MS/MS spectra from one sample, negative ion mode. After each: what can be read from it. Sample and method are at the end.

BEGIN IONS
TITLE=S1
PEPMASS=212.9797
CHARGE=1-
139.113 2
168.990 100 C3F7- loss of CO2
169.087 4
169.124 4
169.993 2
180.859 15
END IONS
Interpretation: Tentatively PFBA, O=C(O)C(F)(F)C(F)(F)C(F)(F)F (C4HF7O2, [M-H]-). Retention time: 10.9 min. Collision energy 28.
Possible structures for C4HF7O2 [M-H]- (probability): 58% PFBA, O=C(O)C(F)(F)C(F)(F)C(F)(F)F; 42% not listed

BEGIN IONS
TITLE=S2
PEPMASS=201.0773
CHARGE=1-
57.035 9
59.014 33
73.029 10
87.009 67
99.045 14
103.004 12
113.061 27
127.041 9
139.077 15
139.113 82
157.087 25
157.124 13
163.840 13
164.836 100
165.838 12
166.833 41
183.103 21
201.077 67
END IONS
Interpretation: Tentative composition C9H13O5-. This spectrum alone may not be enough to confirm it. The spectrum may be mixed. Retention time: 10.9 min. Collision energy 28.

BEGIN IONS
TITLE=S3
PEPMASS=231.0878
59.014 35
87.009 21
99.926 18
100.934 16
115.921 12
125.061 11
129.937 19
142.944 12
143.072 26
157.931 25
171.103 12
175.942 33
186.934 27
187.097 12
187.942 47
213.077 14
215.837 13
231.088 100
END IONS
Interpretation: Tentative composition C10H15O6-. This spectrum alone may not be enough to confirm it. Retention time: 10.9 min. Collision energy 28.

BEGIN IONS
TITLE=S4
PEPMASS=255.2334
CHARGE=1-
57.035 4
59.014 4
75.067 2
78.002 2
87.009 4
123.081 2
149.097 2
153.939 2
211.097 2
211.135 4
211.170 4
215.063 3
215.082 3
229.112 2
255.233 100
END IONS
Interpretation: The ion is C16H31O2-. May be an in-source fragment. The spectrum may be mixed. Retention time: 11.0 min. Collision energy 28.

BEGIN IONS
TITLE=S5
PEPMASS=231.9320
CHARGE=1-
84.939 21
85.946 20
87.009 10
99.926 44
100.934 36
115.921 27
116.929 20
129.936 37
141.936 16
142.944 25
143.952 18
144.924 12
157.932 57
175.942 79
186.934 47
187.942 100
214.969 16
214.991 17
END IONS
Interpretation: Reads as inorganic or metal-containing ion. Retention time: 10.9 min. Collision energy 28.

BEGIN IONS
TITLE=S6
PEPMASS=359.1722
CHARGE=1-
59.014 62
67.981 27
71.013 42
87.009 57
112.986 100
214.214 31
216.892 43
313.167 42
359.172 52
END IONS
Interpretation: Tentative composition C17H27O8-. The spectrum may be mixed. Retention time: 10.9 min. Collision energy 28.

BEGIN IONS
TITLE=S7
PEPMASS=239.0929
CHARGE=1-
57.035 30 C3H5O- loss of C9H10O4
59.014 21 C2H3O2- loss of C10H12O3
109.067 16 C7H9O- loss of C5H6O4
111.045 18 C6H7O2- loss of C6H8O3
135.082 32 C9H11O- loss of C3H4O4
151.113 37 C10H15O- loss of C2O4
195.102 42 C11H15O3- loss of CO2
195.139 89
217.217 17
239.093 100 C12H15O5- precursor
END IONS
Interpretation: Ion C12H15O5-, likely [M-H]- of C12H16O5; structure open. Retention time: 11.0 min. Collision energy 28.
Possible structures for C12H16O5 [M-H]- (probability): 19% 3,4-dimethyl-5-carboxyethyl-2-furanpropanoic acid, Cc1c(CCC(=O)O)oc(CCC(=O)O)c1C; 13% CMPF, CCCc1oc(CCC(=O)O)c(C(=O)O)c1C; 5% 2-carboxyethyl-5-furanpentanoic acid, O=C(O)CCCCc1ccc(CCC(=O)O)o1; 63% not listed

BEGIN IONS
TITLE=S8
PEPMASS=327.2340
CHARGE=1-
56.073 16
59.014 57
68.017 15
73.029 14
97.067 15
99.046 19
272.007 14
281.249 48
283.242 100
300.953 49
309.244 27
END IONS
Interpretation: The ion is C22H31O2-. May be an in-source fragment. Retention time: 11.0 min. Collision energy 28.

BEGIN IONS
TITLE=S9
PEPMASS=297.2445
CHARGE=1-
59.014 8 C2H3O2-
87.008 4 C3H3O3-
96.863 2
253.183 3
253.217 6 C16H29O2- loss of C2H4O
261.892 4
279.196 4
297.243 100 C18H33O3- precursor
END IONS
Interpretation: Tentative composition C18H33O3-. A better scan would help confirm this. The spectrum may be mixed. Retention time: 10.8 min. Collision energy 28.

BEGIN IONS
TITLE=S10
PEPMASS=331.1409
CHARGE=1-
57.035 67 C3H5O-
59.014 64 C2H3O2-
87.009 74 C3H3O3-
93.957 39
99.045 58 C5H7O2-
111.081 46 C7H11O-
112.986 73
217.976 54
298.206 40
331.141 100 C15H23O8- precursor
END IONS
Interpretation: The ion is C15H23O8-. A better scan would help confirm this. The spectrum may be mixed. Retention time: 10.9 min. Collision energy 28.

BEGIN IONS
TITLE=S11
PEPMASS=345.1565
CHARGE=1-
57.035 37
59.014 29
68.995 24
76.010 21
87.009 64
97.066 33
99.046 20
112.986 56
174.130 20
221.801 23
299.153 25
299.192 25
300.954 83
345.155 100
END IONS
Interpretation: Tentative composition C16H25O8-. A better scan would help confirm this. Retention time: 10.9 min. Collision energy 28.

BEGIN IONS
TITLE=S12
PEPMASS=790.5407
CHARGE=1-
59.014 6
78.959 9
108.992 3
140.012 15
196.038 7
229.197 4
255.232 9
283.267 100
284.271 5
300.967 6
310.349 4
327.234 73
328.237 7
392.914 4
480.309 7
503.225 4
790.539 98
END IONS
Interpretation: The ion is C45H77NO8P-. Retention time: 10.8 min. Collision energy 28.

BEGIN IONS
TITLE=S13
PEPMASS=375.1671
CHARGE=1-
87.009 84 C3H3O3-
97.067 37 C6H9O-
143.071 52 C7H11O3-
217.230 64
279.339 33
300.954 47
329.160 100 C16H25O7- loss of CH2O2
END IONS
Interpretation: Tentative composition C17H27O9-. Retention time: 10.8 min. Collision energy 28.

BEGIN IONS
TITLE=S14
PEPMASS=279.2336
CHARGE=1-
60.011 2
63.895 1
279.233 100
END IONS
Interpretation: Tentative composition C18H31O2-. A better scan would help confirm this. Retention time: 10.9 min. Collision energy 28.

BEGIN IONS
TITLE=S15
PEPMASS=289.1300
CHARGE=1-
57.035 60 C3H5O-
59.014 90 C2H3O2-
73.029 40 C3H5O2-
87.009 89 C3H3O3-
97.066 51 C6H9O- loss of C7H12O6
185.081 43 C9H13O4- loss of C4H8O3
188.934 33
213.894 59
278.314 26
289.130 100 C13H21O7- precursor
END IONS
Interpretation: Tentative composition C13H21O7-. Retention time: 10.9 min. Collision energy 28.

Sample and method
Source: Mus musculus
MS platform: Thermo Q Exactive HF hybrid Orbitrap
Study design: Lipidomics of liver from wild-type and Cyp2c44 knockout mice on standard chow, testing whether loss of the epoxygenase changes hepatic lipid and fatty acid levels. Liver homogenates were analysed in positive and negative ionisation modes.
Preparation in this study: Liver homogenised in PBS, SPLASH internal standards, Bligh-Dyer extraction, resuspended in methanol:chloroform 9:1; Vanquish UHPLC with Q Exactive HF, data-dependent acquisition, positive and negative ESI.
Material: liver
Medium: standard chow diet
Title: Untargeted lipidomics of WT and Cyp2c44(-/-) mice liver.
